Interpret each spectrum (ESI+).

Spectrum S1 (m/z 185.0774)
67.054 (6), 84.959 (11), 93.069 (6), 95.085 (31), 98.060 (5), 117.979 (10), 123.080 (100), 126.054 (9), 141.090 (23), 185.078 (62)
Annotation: Best ion formula, uncertain: C7H14NaO4+. This spectrum alone may not be enough to confirm it. Observed at 1.4 min.

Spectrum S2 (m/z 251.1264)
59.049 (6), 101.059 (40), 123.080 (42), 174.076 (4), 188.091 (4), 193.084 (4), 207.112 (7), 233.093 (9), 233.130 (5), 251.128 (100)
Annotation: Candidate ion formulas, none certain: C14H19O4+ (score 0.86, explains 51%). The first would be C14H18O4 as [M+H]+. If C14H19O4+: main product ions: 193.084 C11H13O3+, 123.080 C8H11O+, 101.059 C5H9O2+, 59.049 C3H7O+. Observed at 1.6 min.

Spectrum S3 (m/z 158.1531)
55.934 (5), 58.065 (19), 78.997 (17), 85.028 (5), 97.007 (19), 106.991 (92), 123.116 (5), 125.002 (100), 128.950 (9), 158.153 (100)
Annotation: Best ion formula, uncertain: C9H20NO+. This spectrum alone may not be enough to confirm it. Some main peaks are unassigned, so the spectrum may be mixed. Observed at 0.9 min.

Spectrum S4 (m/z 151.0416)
55.018 (14, C3H3O+ (C2H8O2S lost)), 82.013 (7), 87.044 (100, C4H7O2+ (CH4OS lost)), 100.024 (18), 105.003 (8), 110.008 (8), 118.034 (7), 119.015 (9, C4H7O2S+ (CH4O lost)), 128.019 (50), 146.029 (11)
Annotation: C5H11O3S+; most likely C5H10O3S as [M+H]+. No structure assigned. (p = 0.81). Observed at 1.3 min.

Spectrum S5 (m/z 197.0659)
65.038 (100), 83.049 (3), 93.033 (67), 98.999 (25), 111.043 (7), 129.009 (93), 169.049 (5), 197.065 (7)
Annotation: Not annotated. Observed at 1.2 min.

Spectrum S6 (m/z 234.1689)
57.070 (19, C4H9+ (C7H15NO4 lost)), 83.049 (20, C5H7O+ (C6H17NO3 lost)), 87.080 (20, C5H11O+ (C6H13NO3 lost)), 99.044 (30, C5H7O2+ (C6H17NO2 lost)), 115.075 (21, C6H11O2+ (C5H13NO2 lost)), 155.069 (14), 166.085 (17), 202.106 (34), 202.143 (33, C10H20NO3+ (CH4O lost)), 234.168 (100, C11H24NO4+ precursor)
Annotation: Best ion formula, uncertain: C11H24NO4+. (p = 0.53). Observed at 1.6 min.

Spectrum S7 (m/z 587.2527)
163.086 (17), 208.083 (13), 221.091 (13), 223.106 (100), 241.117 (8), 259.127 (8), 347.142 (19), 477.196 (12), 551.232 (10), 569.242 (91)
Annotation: Precursor loses H2O to 569.242. Candidate ion formulas, none certain: C25H39N4O12+ (score 0.58, explains 91%). The first would be C25H38N4O12 as [M+H]+. If C25H39N4O12+: main product ions: 569.242 C25H37N4O11+, 551.232 C25H35N4O10+, 477.196 C22H29N4O8+, 347.142 C14H23N2O8+, 259.127 C11H19N2O5+, 241.117 C11H17N2O4+, 223.106 C11H15N2O3+, 221.091 C11H13N2O3+, 163.086 C9H11N2O+. Observed at 0.9 min.

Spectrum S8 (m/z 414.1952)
73.992 (45), 83.049 (34, C5H7O+), 85.028 (44, C4H5O2+), 97.028 (35, C5H5O2+), 99.043 (64, C5H7O2+), 111.044 (41, C6H7O2+), 155.033 (100, C7H7O4+), 173.043 (37, C7H9O5+), 379.103 (46), 397.115 (52)
Annotation: Best ion formula, uncertain: C16H32NO11+. Another ion of the same compound would help confirm this. (p = 0.66). Observed at 1.5 min.

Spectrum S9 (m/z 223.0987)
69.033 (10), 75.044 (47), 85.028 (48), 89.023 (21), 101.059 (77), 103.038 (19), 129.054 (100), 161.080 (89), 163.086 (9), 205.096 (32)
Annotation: Candidate ion formulas, none certain: C9H19O4S+ (score 0.72, explains 72%). The first would be C9H18O4S as [M+H]+. If C9H19O4S+: fragments: 161.080 C7H13O4+, 129.054 C6H9O3+, 103.038 C4H7O3+, 101.059 C5H9O2+, 89.023 C3H5O3+, 85.028 C4H5O2+, 75.044 C3H7O2+, 69.033 C4H5O+. Observed at 1.4 min.

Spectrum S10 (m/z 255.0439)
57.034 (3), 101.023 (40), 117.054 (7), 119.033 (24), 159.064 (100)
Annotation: By mass alone: 101.023 C4H5O3+. Candidate ion formulas, none certain: C8H16O5PS+ (score 0.17, explains 83%). Observed at 1.5 min.

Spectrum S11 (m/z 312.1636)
75.044 (56, C3H7O2+), 115.038 (29, C5H7O3+ (C7H19NO5 lost)), 127.038 (48, C6H7O3+ (C6H19NO5 lost)), 155.033 (37, C7H7O4+ (C5H19NO4 lost)), 167.033 (44, C8H7O4+ (C4H19NO4 lost)), 185.044 (38), 199.059 (34, C9H11O5+ (C3H15NO3 lost)), 227.054 (29), 245.064 (100), 259.080 (57)
Annotation: Best ion formula, uncertain: C12H26NO8+. Another ion of the same compound would help confirm this. (p = 0.78). Observed at 1.4 min.

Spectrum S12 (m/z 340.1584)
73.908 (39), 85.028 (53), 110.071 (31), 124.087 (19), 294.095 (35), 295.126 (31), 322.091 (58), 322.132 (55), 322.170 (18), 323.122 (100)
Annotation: By mass alone: 124.087 C6H10N3+, 110.071 C5H8N3+, 85.028 C4H5O2+. Possible markers: 110.071 (histidine immonium). Observed at 1.5 min.

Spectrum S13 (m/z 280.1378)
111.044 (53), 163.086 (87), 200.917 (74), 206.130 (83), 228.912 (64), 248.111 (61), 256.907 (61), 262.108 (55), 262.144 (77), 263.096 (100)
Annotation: The ion is C11H22NO7+. This scan alone may not settle the call. Observed at 1.6 min.

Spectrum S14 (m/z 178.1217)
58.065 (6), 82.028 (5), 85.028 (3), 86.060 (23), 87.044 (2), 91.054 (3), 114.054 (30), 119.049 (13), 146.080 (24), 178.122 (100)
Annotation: C11H16NO+; most likely C11H15NO as [M+H]+. No structure assigned. Observed at 1.3 min.

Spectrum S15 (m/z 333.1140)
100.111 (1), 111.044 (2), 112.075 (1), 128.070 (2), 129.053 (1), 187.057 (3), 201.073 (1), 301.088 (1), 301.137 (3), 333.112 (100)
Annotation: C12H22NaO9+; most likely C12H22O9 as [M+Na]+. No structure assigned. Observed at 1.5 min.

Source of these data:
Source given for the study: environmental samples
This injection: method: laboratory 30; material: algae extract 15% in marine DOM; extract: PPL solid-phase extraction
Dataset: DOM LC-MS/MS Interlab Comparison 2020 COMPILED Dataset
